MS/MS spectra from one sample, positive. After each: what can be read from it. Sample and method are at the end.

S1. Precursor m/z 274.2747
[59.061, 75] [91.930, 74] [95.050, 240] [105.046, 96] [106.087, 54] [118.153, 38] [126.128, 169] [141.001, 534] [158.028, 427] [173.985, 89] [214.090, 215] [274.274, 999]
Ion formula C16H36NO2+; adduct and structure open. Eluted at 0.6 min.

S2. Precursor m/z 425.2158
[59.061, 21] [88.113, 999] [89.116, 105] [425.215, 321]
Best ion formula, uncertain: C26H30N2NaO2+. This ion alone may not settle the call. Eluted at 1.2 min.
Assigned peaks: 88.113 C5H14N+

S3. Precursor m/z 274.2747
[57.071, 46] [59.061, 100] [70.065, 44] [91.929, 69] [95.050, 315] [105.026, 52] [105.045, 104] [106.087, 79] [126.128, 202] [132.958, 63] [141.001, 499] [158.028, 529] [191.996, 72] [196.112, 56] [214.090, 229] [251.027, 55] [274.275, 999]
Ion formula C16H36NO2+; adduct and structure open. Eluted at 1.4 min.

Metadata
Sample origin: Homo sapiens
Mass spectrometer: Q-Exactive
Study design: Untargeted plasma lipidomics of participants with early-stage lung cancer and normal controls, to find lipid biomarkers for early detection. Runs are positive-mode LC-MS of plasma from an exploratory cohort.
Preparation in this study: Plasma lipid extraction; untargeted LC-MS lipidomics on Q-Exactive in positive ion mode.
Method: positive mode LC-MS, Q-Exactive
Clinical group: early-stage lung cancer
Material: plasma
Study: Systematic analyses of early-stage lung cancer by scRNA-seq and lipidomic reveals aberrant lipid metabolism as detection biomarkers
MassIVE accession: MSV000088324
